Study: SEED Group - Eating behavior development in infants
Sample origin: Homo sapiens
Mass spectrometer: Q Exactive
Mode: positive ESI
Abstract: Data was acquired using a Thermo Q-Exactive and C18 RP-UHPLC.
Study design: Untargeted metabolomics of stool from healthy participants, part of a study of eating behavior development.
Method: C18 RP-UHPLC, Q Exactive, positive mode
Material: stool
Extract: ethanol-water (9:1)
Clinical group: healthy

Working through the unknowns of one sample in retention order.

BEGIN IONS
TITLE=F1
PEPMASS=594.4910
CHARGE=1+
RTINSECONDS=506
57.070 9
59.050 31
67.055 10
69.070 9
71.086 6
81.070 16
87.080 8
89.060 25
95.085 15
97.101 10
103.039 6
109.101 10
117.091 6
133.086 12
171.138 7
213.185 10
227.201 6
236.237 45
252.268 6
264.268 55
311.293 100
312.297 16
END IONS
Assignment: Low-mass fragments fit 109.101 C8H13+, 103.039 C4H7O3+, 97.101 C7H13+, 95.085 C7H11+, 89.060 C4H9O2+, 81.070 C6H9+, 71.086 C5H11+, 69.070 C5H9+, 67.055 C5H7+, 59.050 C3H7O+, 57.070 C4H9+. Tentative formulas, best first: C32H68NO8+, score 0.36. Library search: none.

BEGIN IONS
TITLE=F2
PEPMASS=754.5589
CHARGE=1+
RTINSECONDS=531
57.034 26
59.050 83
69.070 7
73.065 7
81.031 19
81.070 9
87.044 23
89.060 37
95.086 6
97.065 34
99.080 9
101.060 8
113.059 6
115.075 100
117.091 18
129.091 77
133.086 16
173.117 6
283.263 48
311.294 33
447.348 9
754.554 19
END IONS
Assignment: C44H77NNaO7+; most likely C44H77NO7 as [M+Na]+. No structure assigned. This ion alone may not settle the call. (p = 0.83).
Assigned peaks: 57.034 = C3H5O+; 59.050 = C3H7O+; 69.070 = C5H9+; 73.065 = C4H9O+; 81.031 = C3H6NaO+; 81.070 = C6H9+; 87.044 = C4H7O2+; 95.086 = C7H11+; 97.065 = C6H9O+; 99.080 = C6H11O+; 101.060 = C5H9O2+; 113.059 = C6H9O2+; 115.075 = C6H11O2+; 117.091 = C6H13O2+; 129.091 = C7H13O2+; 173.117 = C9H17O3+; 283.263 = C18H35O2+; 311.294 = C20H39O2+; 447.348 = C28H47O4+; 754.554 = C44H77NNaO7+ (precursor)

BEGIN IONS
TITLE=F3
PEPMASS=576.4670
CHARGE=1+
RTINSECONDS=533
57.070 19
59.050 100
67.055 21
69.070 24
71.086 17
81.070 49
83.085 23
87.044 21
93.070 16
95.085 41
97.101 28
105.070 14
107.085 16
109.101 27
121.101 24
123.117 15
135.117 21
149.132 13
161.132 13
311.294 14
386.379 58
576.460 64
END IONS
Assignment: Low-mass fragments fit 161.132 C12H17+, 149.132 C11H17+, 135.117 C10H15+, 123.117 C9H15+, 121.101 C9H13+, 109.101 C8H13+, 107.085 C8H11+, 105.070 C8H9+, 97.101 C7H13+, 95.085 C7H11+, 93.070 C7H9+, 87.044 C4H7O2+, 83.085 C6H11+, 81.070 C6H9+, 71.086 C5H11+, 69.070 C5H9+, 67.055 C5H7+, 59.050 C3H7O+, 57.070 C4H9+. No confident formula. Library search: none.

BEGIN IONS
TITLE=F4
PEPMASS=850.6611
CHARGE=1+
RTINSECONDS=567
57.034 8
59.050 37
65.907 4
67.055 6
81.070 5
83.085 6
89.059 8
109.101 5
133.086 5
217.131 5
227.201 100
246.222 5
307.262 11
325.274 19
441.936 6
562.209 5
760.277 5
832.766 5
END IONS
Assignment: Low-mass fragments fit 89.059 C4H9O2+, 83.085 C6H11+, 67.055 C5H7+, 59.050 C3H7O+, 57.034 C3H5O+. No confident formula. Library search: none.

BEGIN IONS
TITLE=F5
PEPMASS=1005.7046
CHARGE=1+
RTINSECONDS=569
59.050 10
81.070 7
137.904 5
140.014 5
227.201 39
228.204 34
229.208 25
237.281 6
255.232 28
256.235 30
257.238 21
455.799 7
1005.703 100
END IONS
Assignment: Low-mass fragments fit 81.070 C6H9+, 59.050 C3H7O+. No confident formula. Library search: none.
